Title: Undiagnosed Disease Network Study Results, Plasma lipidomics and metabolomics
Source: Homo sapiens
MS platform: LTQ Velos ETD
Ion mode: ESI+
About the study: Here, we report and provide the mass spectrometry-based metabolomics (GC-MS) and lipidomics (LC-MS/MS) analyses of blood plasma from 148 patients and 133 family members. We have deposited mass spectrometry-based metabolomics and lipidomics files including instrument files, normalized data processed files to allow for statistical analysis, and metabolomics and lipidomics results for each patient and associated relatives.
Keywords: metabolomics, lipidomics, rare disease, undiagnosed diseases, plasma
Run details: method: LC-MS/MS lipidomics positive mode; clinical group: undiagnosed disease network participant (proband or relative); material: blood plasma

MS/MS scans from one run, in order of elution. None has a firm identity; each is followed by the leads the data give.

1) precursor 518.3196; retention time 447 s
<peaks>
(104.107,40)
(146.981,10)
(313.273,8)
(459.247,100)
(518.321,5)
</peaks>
Probably LPC 16:0, C24H50NO7P, as [M+Na]+. (p = 0.73).
Peaks:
104.107: C5H14NO+
146.981: C2H5NaO4P+
313.273: C19H37O3+
459.247: C21H41NaO7P+ (loss of C3H9N)
518.321: precursor

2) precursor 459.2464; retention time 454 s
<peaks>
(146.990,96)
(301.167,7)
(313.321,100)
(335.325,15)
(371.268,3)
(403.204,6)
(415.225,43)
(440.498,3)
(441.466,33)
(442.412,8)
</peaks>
Best ion formula, uncertain: C21H41NaO7P+. A better scan would help confirm this.

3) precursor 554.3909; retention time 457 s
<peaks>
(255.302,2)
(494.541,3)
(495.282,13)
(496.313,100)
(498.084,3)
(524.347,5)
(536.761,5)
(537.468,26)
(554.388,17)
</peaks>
Best ion formula, uncertain: C26H57N3O7P+. A better scan would help confirm this. (p = 0.71).
Peaks:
496.313: C22H47N3O7P+ (loss of C4H10)
554.388: precursor

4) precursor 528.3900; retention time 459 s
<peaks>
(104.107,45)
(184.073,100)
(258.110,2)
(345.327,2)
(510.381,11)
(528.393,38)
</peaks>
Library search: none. Formula candidates: C28H55N3O4P+ (93% of fragment height). Neutral losses: H2O to 510.381. Fragments with one fitting formula: 104.107 C5H14NO+.

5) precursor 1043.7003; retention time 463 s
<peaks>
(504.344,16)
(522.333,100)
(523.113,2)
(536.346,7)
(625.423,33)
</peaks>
Composition C52H105N2O14P2+; not identified further. A better scan would help confirm this. Some main peaks are unassigned, so the spectrum may be mixed.

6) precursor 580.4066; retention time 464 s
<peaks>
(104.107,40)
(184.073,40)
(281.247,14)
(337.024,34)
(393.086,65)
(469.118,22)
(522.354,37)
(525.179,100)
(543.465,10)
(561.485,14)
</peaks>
Best ion formula, uncertain: C28H59N3O7P+. A better scan would help confirm this. Some main peaks are unassigned, so the spectrum may be mixed.

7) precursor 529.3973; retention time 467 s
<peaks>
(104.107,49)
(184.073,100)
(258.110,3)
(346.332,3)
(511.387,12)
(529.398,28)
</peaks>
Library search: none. No formula scored well. Neutral losses: H2O to 511.387. Fragments with one fitting formula: 104.107 C5H14NO+.

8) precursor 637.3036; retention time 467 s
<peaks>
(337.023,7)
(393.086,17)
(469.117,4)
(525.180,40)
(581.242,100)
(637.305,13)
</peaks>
Best ion formula, uncertain: C33H51O8P2+. Another ion of the same compound would help confirm this. (p = 0.68).
Peaks:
337.023: C11H15O8P2+
393.086: C15H23O8P2+
469.117: C21H27O8P2+
525.180: C25H35O8P2+
581.242: C29H43O8P2+ (loss of C4H8)
637.305: precursor

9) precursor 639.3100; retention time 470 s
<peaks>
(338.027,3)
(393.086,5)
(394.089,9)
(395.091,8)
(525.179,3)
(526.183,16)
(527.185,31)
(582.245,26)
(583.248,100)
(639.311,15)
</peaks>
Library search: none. Formula candidates: C31H47N2O12+ (67% of fragment height). Neutral losses: C4H8 to 583.248.

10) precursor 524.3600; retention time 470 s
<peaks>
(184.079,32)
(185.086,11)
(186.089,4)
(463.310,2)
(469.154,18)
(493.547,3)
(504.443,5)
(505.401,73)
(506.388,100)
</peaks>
Best ion formula, uncertain: C26H53NO7P+. The selected precursor is its M+2 isotope peak.

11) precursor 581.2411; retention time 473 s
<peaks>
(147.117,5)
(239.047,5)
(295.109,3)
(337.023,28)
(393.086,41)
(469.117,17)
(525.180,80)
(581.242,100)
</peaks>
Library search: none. Formula candidates: C29H43O8P2+ (100% of fragment height). Neutral losses: C4H8 to 525.180. Fragments with one fitting formula: 147.117 C11H15+.

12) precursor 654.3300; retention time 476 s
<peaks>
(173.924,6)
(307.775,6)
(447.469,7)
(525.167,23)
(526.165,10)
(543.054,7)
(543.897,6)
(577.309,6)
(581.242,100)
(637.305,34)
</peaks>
Tentatively CC(C)(C)c1ccc(OP2(=O)OCC3(CO2)COP(=O)(Oc2ccc(C(C)(C)C)cc2C(C)(C)C)OC3)c(C(C)(C)C)c1 or a related isomer (C33H50O8P2, [M+NH4]+). (p = 0.51).
Peaks:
581.242: C29H43O8P2+ (loss of C4H11N)
637.305: C33H51O8P2+ (loss of NH3)
Ranked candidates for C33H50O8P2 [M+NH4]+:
CC(C)(C)c1ccc(OP2(=O)OCC3(CO2)COP(=O)(Oc2ccc(C(C)(C)C)cc2C(C)(C)C)OC3)c(C(C)(C)C)c1, p=39%
none of these, p=61%

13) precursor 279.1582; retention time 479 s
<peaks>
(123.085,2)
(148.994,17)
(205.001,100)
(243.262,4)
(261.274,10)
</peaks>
Composition C16H23O4+; not identified further. A better scan would help confirm this. Some main peaks are unassigned, so the spectrum may be mixed.

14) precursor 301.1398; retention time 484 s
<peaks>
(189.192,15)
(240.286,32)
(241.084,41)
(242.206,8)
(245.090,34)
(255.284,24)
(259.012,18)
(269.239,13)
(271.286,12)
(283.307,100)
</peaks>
Composition C16H22NaO4+; not identified further. Another ion of the same compound would help confirm this.

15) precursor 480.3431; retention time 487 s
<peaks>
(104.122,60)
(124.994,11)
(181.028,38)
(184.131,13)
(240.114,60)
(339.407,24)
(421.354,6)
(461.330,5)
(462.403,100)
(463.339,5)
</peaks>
Best ion formula, uncertain: C24H51NO6P+.

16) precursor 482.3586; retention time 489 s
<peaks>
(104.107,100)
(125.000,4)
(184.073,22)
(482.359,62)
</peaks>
Probably LPC O-16:0, C24H52NO6P, as [M+H]+. (p = 0.84).
Peaks:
104.107: C5H14NO+
125.000: C2H6O4P+
184.073: C5H15NO4P+
482.359: precursor

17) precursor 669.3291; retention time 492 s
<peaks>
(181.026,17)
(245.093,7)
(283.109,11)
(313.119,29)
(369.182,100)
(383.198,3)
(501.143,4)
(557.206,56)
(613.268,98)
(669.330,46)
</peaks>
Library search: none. Formula candidates: C34H55O9P2+ (100% of fragment height). Neutral losses: C4H8 to 613.268.

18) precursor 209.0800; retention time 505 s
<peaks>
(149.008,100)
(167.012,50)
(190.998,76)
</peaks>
Best ion formula, uncertain: C11H13O4+. A better scan would help confirm this. Some main peaks are unassigned, so the spectrum may be mixed.

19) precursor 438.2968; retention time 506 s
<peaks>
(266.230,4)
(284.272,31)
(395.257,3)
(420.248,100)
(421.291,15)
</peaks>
Composition C21H45NO6P+; not identified further. A better scan would help confirm this. Some main peaks are unassigned, so the spectrum may be mixed.

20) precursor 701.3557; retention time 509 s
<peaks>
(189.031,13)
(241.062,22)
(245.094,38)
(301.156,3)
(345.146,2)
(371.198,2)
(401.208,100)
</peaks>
Best ion formula, uncertain: C35H59O10P2+. (p = 0.75).
Peaks:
189.031: C7H10O4P+
241.062: C11H14O4P+
245.094: C11H18O4P+
401.208: C20H34O6P+

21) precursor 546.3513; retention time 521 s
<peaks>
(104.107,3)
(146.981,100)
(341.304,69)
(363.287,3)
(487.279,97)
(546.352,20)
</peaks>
Probably LPC 18:0, C26H54NO7P, as [M+Na]+. (p = 0.74).
Peaks:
146.981: C2H5NaO4P+
341.304: C21H41O3+
487.279: C23H45NaO7P+ (loss of C3H9N)
546.352: precursor

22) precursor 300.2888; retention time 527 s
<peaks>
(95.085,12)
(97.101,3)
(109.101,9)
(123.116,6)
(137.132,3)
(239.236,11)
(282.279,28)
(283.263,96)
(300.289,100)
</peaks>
[M+H]+ of C18H37NO2; probably Palmitoylethanolamide, CCCCCCCCCCCCCCCC(=O)NCCO or a near isomer. (p = 0.75).
Peaks:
95.085: C7H11+
109.101: C8H13+
123.116: C9H15+
239.236: C16H31O+ (loss of C2H7NO)
282.279: C18H36NO+ (loss of H2O)
283.263: C18H35O2+ (loss of NH3)
300.289: precursor
Ranked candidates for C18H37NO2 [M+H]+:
Palmitoylethanolamide, CCCCCCCCCCCCCCCC(=O)NCCO, p=75%
2-aminoethyl hexadecanoate, CCCCCCCCCCCCCCCC(=O)OCCN, p=4%
none of these, p=21%

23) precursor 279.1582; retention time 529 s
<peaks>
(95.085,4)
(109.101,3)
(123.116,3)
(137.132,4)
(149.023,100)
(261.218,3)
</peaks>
Tentatively Dibutyl phthalate, CCCCOC(=O)c1ccccc1C(=O)OCCCC or a related isomer (C16H22O4, [M+H]+). (p = 0.51).
Peaks:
95.085: C7H11+
149.023: C8H5O3+
Ranked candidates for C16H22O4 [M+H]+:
Dibutyl phthalate, CCCCOC(=O)c1ccccc1C(=O)OCCCC, p=51%
Diisobutyl phthalate, CC(C)COC(=O)c1ccccc1C(=O)OCC(C)C, p=7%
MEHP, CCCCC(CC)COC(=O)c1ccccc1C(=O)O, p=5%
none of these, p=37%

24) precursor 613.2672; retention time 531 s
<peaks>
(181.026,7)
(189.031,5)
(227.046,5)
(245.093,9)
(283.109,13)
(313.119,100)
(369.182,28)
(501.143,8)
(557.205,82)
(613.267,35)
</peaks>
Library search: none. Formula candidates: C30H47O9P2+ (100% of fragment height). Neutral losses: C4H8 to 557.205.

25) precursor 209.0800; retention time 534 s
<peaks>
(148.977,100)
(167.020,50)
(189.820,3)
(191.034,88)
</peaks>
Best ion formula, uncertain: C11H13O4+. A better scan would help confirm this. Some main peaks are unassigned, so the spectrum may be mixed.

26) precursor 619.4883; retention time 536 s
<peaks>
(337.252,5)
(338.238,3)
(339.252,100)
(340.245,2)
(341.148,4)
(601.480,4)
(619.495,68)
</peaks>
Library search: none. Formula candidates: C36H68NaO6+ (68% of fragment height).

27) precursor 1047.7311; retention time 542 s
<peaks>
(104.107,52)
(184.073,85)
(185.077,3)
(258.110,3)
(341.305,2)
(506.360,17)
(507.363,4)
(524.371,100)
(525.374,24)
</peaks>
Composition C52H109N2O14P2+; not identified further. (p = 0.99).
Peaks:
104.107: C5H14NO+
184.073: C5H15NO4P+

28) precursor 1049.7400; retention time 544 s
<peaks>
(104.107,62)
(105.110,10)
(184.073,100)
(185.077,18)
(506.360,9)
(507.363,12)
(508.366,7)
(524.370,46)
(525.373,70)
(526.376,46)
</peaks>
Best ion formula, uncertain: C52H109N2O14P2+. The selected precursor is its M+2 isotope peak.

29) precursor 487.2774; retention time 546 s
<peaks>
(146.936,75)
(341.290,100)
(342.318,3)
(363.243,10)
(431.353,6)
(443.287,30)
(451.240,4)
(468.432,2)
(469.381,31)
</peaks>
Best ion formula, uncertain: C23H45NaO7P+. A better scan would help confirm this.

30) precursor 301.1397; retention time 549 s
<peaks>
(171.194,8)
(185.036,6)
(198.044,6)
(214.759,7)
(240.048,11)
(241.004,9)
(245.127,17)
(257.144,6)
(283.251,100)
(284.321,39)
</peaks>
Composition C16H22NaO4+; not identified further. Another ion of the same compound would help confirm this.

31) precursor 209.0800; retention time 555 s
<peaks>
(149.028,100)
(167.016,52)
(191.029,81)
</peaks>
Best ion formula, uncertain: C11H13O4+. Some main peaks are unassigned, so the spectrum may be mixed.

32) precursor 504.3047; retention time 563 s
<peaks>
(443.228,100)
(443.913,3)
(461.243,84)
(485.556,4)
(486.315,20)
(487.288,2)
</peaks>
Composition C23H48NNaO7P+; not identified further. A better scan would help confirm this. Some main peaks are unassigned, so the spectrum may be mixed.

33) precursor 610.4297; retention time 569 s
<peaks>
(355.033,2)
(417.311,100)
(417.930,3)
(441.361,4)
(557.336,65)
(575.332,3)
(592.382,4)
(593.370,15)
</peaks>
Composition C34H60NO8+; not identified further. A better scan would help confirm this.

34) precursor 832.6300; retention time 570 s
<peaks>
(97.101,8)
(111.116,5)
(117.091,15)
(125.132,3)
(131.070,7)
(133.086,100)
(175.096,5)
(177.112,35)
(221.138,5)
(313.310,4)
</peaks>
Tentatively CCCCCCCCCCCCCCCCOCCOCCOCCOCCOCCOCCOCCOCCOCCOCCOCCOCCOCCO or a related isomer (C42H86O14, [M+NH4]+). Class: Organooxygen compounds. (p = 0.56).
Peaks:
97.101: C7H13+
111.116: C8H15+
117.091: C6H13O2+
131.070: C6H11O3+
133.086: C6H13O3+
175.096: C8H15O4+
177.112: C8H17O4+
221.138: C10H21O5+
313.310: C20H41O2+
Ranked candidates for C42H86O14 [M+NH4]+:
CCCCCCCCCCCCCCCCOCCOCCOCCOCCOCCOCCOCCOCCOCCOCCOCCOCCOCCO, p=56%
none of these, p=44%
